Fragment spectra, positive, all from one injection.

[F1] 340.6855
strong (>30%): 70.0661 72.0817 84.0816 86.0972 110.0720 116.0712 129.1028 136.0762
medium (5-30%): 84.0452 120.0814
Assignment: By mass alone: 129.1028 C6H13N2O+, 86.0972 C5H12N+, 84.0816 C5H10N+, 72.0817 C4H10N+, 70.0661 C4H8N+. Possible markers: 86.0972 (leucine or isoleucine immonium), 84.0816 (lysine or pipecolate immonium), 70.0661 (proline immonium). Eluted at 8.2 min.

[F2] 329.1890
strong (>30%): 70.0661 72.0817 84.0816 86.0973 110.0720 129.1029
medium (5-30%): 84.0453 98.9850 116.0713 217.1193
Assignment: By mass alone: 129.1029 C6H13N2O+, 110.0720 C5H8N3+, 86.0973 C5H12N+, 84.0816 C5H10N+, 70.0661 C4H8N+. Possible markers: 110.0720 (histidine immonium), 86.0973 (leucine or isoleucine immonium), 84.0816 (lysine or pipecolate immonium). Eluted at 8.2 min.

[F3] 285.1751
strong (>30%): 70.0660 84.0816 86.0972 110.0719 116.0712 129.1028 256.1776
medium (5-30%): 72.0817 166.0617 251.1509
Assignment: By mass alone: 129.1028 C6H13N2O+, 110.0719 C5H8N3+, 86.0972 C5H12N+, 84.0816 C5H10N+, 70.0660 C4H8N+. Possible markers: 110.0719 (histidine immonium), 86.0972 (leucine or isoleucine immonium), 84.0816 (lysine or pipecolate immonium). Eluted at 8.2 min.

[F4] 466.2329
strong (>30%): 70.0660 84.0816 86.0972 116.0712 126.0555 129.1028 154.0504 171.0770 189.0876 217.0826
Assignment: By mass alone: 129.1028 C6H13N2O+, 126.0555 C6H8NO2+, 116.0712 C5H10NO2+, 84.0816 C5H10N+, 70.0660 C4H8N+. Possible markers: 84.0816 (lysine or pipecolate immonium), 70.0660 (proline immonium). Eluted at 8.2 min.

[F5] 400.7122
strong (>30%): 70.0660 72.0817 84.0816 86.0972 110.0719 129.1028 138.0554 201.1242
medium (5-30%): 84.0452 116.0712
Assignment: By mass alone: 129.1028 C6H13N2O+, 86.0972 C5H12N+, 84.0816 C5H10N+, 72.0817 C4H10N+, 70.0660 C4H8N+. Possible markers: 86.0972 (leucine or isoleucine immonium), 84.0816 (lysine or pipecolate immonium), 70.0660 (proline immonium). Eluted at 8.2 min.

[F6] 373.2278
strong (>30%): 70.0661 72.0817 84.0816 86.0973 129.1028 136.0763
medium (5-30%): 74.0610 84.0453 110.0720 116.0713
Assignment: By mass alone: 129.1028 C6H13N2O+, 86.0973 C5H12N+, 84.0816 C5H10N+, 72.0817 C4H10N+, 70.0661 C4H8N+. Possible markers: 86.0973 (leucine or isoleucine immonium), 84.0816 (lysine or pipecolate immonium), 70.0661 (proline immonium). Candidate ion formulas, none certain: C17H33N4O3S+ (score 0.31, explains 93%). Eluted at 8.2 min.

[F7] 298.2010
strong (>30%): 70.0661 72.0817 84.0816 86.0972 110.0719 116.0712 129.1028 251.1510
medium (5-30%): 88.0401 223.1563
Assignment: By mass alone: 116.0712 C5H10NO2+, 110.0719 C5H8N3+, 84.0816 C5H10N+, 72.0817 C4H10N+, 70.0661 C4H8N+. Possible markers: 110.0719 (histidine immonium), 84.0816 (lysine or pipecolate immonium), 70.0661 (proline immonium). Eluted at 8.2 min.

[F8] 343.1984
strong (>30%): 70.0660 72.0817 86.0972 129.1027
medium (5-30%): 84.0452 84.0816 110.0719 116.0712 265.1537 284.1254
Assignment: Ion C15H27N4O5+, likely [M+H]+ of C15H26N4O5; structure open. This scan alone may not settle the call. (p = 0.91). Eluted at 8.2 min.
Structure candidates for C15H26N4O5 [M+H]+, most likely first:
  Asn-Ile-Pro, CCC(C)C(NC(=O)C(N)CC(N)=O)C(=O)N1CCCC1C(=O)O 13%
  Asn-Leu-Pro, CC(C)CC(NC(=O)C(N)CC(N)=O)C(=O)N1CCCC1C(=O)O 3%
  not listed 84%

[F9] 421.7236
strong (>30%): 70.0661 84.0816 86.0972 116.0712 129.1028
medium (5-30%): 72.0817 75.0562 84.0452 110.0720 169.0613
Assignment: By mass alone: 129.1028 C6H13N2O+, 116.0712 C5H10NO2+, 86.0972 C5H12N+, 84.0816 C5H10N+, 70.0661 C4H8N+. Possible markers: 86.0972 (leucine or isoleucine immonium), 84.0816 (lysine or pipecolate immonium), 70.0661 (proline immonium). Eluted at 8.2 min.

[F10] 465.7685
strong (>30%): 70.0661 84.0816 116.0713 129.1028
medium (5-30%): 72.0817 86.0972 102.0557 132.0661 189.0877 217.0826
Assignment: By mass alone: 129.1028 C6H13N2O+, 116.0713 C5H10NO2+, 86.0972 C5H12N+, 84.0816 C5H10N+, 70.0661 C4H8N+. Possible markers: 86.0972 (leucine or isoleucine immonium), 84.0816 (lysine or pipecolate immonium), 70.0661 (proline immonium). Eluted at 8.2 min.

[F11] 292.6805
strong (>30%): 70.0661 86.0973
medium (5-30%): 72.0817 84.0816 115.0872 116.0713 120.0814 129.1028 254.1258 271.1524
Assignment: By mass alone: 86.0973 C5H12N+, 84.0816 C5H10N+, 72.0817 C4H10N+, 70.0661 C4H8N+. Possible markers: 86.0973 (leucine or isoleucine immonium), 84.0816 (lysine or pipecolate immonium), 70.0661 (proline immonium). Eluted at 8.3 min.

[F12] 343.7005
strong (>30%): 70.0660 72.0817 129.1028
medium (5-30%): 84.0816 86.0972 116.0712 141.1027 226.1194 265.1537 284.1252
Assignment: By mass alone: 129.1028 C6H13N2O+, 86.0972 C5H12N+, 84.0816 C5H10N+, 72.0817 C4H10N+, 70.0660 C4H8N+. Possible markers: 86.0972 (leucine or isoleucine immonium), 84.0816 (lysine or pipecolate immonium), 70.0660 (proline immonium). Eluted at 8.3 min.

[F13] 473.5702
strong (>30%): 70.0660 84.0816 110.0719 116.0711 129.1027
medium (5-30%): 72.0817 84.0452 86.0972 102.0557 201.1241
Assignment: By mass alone: 116.0711 C5H10NO2+, 110.0719 C5H8N3+, 86.0972 C5H12N+, 84.0816 C5H10N+, 70.0660 C4H8N+. Possible markers: 110.0719 (histidine immonium), 86.0972 (leucine or isoleucine immonium), 84.0816 (lysine or pipecolate immonium). Eluted at 8.3 min.

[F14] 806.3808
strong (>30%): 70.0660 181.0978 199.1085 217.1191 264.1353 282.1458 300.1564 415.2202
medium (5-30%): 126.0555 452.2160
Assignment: By mass alone: 126.0555 C6H8NO2+, 70.0660 C4H8N+. Possible markers: 70.0660 (proline immonium). Eluted at 8.3 min.

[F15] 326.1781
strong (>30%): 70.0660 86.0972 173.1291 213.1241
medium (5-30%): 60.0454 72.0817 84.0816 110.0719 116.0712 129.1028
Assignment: By mass alone: 116.0712 C5H10NO2+, 110.0719 C5H8N3+, 86.0972 C5H12N+, 84.0816 C5H10N+, 70.0660 C4H8N+. Possible markers: 110.0719 (histidine immonium), 86.0972 (leucine or isoleucine immonium), 84.0816 (lysine or pipecolate immonium). Eluted at 8.3 min.

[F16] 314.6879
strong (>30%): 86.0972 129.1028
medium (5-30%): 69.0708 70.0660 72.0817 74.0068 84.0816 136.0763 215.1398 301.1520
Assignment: By mass alone: 86.0972 C5H12N+, 84.0816 C5H10N+, 72.0817 C4H10N+, 70.0660 C4H8N+, 69.0708 C5H9+. Possible markers: 86.0972 (leucine or isoleucine immonium), 84.0816 (lysine or pipecolate immonium), 70.0660 (proline immonium). Eluted at 8.3 min.

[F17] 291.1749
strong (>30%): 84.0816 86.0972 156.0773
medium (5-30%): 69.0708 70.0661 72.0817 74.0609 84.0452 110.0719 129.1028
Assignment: By mass alone: 129.1028 C6H13N2O+, 86.0972 C5H12N+, 84.0816 C5H10N+, 72.0817 C4H10N+, 70.0661 C4H8N+. Possible markers: 86.0972 (leucine or isoleucine immonium), 84.0816 (lysine or pipecolate immonium), 70.0661 (proline immonium). Eluted at 8.3 min.

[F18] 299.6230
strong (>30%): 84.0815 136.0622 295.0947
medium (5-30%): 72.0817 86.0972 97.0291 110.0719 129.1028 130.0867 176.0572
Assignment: By mass alone: 97.0291 C5H5O2+, 86.0972 C5H12N+, 84.0815 C5H10N+, 72.0817 C4H10N+. Possible markers: 84.0815 (lysine or pipecolate immonium). Eluted at 8.3 min.

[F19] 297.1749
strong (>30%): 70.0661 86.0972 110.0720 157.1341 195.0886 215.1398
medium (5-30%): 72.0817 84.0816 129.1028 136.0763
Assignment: By mass alone: 129.1028 C6H13N2O+, 110.0720 C5H8N3+, 86.0972 C5H12N+, 84.0816 C5H10N+, 70.0661 C4H8N+. Possible markers: 110.0720 (histidine immonium), 86.0972 (leucine or isoleucine immonium), 84.0816 (lysine or pipecolate immonium). Eluted at 8.3 min.

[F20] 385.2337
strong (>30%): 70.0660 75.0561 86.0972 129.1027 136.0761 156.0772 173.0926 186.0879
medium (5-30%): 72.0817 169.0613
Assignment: By mass alone: 173.0926 C7H13N2O3+, 156.0772 C6H10N3O2+, 86.0972 C5H12N+, 75.0561 C2H7N2O+, 70.0660 C4H8N+. Possible markers: 86.0972 (leucine or isoleucine immonium), 70.0660 (proline immonium). Eluted at 8.3 min.

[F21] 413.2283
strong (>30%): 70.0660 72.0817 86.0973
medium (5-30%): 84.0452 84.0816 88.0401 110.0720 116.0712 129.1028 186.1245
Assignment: By mass alone: 129.1028 C6H13N2O+, 86.0973 C5H12N+, 84.0816 C5H10N+, 72.0817 C4H10N+, 70.0660 C4H8N+. Possible markers: 86.0973 (leucine or isoleucine immonium), 84.0816 (lysine or pipecolate immonium), 70.0660 (proline immonium). Candidate ion formulas, none certain: C19H30N6NaO3+ (score 0.39, explains 100%). Eluted at 8.4 min.

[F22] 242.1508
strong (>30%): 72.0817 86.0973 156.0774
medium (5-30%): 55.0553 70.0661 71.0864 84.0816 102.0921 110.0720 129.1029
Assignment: Ion formula probably C11H20N3O3+. (p = 0.63). Eluted at 8.4 min.

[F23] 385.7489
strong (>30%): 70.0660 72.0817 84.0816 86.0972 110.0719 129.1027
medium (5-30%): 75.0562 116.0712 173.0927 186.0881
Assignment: By mass alone: 110.0719 C5H8N3+, 86.0972 C5H12N+, 84.0816 C5H10N+, 72.0817 C4H10N+, 70.0660 C4H8N+. Possible markers: 110.0719 (histidine immonium), 86.0972 (leucine or isoleucine immonium), 84.0816 (lysine or pipecolate immonium). Eluted at 8.4 min.

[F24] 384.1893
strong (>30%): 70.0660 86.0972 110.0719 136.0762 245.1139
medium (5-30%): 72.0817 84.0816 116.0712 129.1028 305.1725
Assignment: By mass alone: 129.1028 C6H13N2O+, 110.0719 C5H8N3+, 86.0972 C5H12N+, 84.0816 C5H10N+, 70.0660 C4H8N+. Possible markers: 110.0719 (histidine immonium), 86.0972 (leucine or isoleucine immonium), 84.0816 (lysine or pipecolate immonium). Candidate ion formulas, none certain: C16H26N5O6+ (score 0.11, explains 100%). Eluted at 8.4 min.

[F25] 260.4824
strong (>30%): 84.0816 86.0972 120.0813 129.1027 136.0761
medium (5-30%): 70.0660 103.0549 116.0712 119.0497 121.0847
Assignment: Unassigned. Eluted at 8.4 min.

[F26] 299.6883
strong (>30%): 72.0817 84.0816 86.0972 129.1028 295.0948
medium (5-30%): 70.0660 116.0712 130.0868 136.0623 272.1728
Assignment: By mass alone: 86.0972 C5H12N+, 84.0816 C5H10N+, 72.0817 C4H10N+, 70.0660 C4H8N+. Possible markers: 86.0972 (leucine or isoleucine immonium), 84.0816 (lysine or pipecolate immonium), 70.0660 (proline immonium). Eluted at 8.4 min.

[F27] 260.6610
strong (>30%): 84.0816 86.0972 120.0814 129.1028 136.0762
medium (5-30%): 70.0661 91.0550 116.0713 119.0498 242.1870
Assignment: No confident match or formula. Eluted at 8.4 min.

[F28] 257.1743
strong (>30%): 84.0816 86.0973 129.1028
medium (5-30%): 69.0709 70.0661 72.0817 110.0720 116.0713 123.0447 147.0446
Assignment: By mass alone: 110.0720 C5H8N3+, 86.0973 C5H12N+, 84.0816 C5H10N+, 72.0817 C4H10N+, 70.0661 C4H8N+. Possible markers: 110.0720 (histidine immonium), 86.0973 (leucine or isoleucine immonium), 84.0816 (lysine or pipecolate immonium). Eluted at 8.4 min.

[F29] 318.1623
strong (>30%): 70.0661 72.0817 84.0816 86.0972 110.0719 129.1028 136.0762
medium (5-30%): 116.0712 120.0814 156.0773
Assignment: By mass alone: 129.1028 C6H13N2O+, 86.0972 C5H12N+, 84.0816 C5H10N+, 72.0817 C4H10N+, 70.0661 C4H8N+. Possible markers: 86.0972 (leucine or isoleucine immonium), 84.0816 (lysine or pipecolate immonium), 70.0661 (proline immonium). Eluted at 8.4 min.

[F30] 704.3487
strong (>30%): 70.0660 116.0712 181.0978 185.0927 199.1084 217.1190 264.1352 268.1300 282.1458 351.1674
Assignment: Ion formula probably C29H50N7O13+. (p = 0.51). Eluted at 8.4 min.

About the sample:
Species: Mus musculus
Acquired on: Q-Exactive
Study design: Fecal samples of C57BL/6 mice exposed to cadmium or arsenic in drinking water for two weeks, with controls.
Sample metadata: time: 2 weeks exposure; strain: C57BL/6; method: nanoLC Q-Exactive positive DDA; medium: drinking water; material: feces
Project: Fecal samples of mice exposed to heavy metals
